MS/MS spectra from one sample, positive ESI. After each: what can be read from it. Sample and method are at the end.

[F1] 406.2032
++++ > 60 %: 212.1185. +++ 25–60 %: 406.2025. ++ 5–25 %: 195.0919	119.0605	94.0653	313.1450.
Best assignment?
Small ions: 119.0605 C7H7N2+, 94.0653 C6H8N+. Observed at 527 s.

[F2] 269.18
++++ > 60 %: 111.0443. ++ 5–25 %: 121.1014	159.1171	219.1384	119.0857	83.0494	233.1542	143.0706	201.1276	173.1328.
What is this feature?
Small ions: 121.1014 C9H13+, 119.0857 C9H11+. Observed at 518 s.

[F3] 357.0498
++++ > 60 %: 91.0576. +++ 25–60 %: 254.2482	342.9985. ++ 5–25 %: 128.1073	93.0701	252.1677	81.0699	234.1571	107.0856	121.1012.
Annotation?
Small ions: 128.1073 C7H14NO+, 121.1012 C9H13+, 107.0856 C8H11+, 93.0701 C7H9+, 81.0699 C6H9+. Observed at 549 s.

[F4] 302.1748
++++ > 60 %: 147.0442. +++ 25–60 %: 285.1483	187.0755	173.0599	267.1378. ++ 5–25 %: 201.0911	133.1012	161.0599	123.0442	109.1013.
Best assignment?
Small ions: 133.1012 C10H13+, 123.0442 C7H7O2+, 109.1013 C8H13+. Observed at 499 s.

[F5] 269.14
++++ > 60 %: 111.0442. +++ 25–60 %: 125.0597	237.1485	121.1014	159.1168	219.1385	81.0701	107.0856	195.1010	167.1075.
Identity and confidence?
Small ions: 159.1168 C12H15+, 125.0597 C7H9O2+, 121.1014 C9H13+, 111.0442 C6H7O2+, 81.0701 C6H9+. Observed at 519 s.

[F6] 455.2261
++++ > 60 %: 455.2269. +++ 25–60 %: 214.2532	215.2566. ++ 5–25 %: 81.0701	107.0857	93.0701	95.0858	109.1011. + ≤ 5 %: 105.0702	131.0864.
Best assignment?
Small ions: 109.1011 C8H13+, 107.0857 C8H11+, 95.0858 C7H11+, 93.0701 C7H9+, 81.0701 C6H9+. Observed at 552 s.

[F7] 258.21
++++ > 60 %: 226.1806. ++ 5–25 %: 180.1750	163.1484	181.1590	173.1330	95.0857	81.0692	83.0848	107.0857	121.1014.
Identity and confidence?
No annotation. Observed at 552 s.

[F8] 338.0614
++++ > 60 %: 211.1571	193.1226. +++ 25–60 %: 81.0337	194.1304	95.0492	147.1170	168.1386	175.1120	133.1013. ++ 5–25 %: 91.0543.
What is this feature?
Small ions: 133.1013 C10H13+, 95.0492 C6H7O+, 91.0543 C7H7+, 81.0337 C5H5O+. Commonly read as 91.0543 (benzyl or tropylium), though other structures fit. Observed at 550 s.

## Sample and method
Source given for the study: environmental samples
MS platform: Q Exactive
Extract: solid-phase extraction (PPL)
Material: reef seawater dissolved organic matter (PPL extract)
Setting: coral reef, Moorea
Dataset: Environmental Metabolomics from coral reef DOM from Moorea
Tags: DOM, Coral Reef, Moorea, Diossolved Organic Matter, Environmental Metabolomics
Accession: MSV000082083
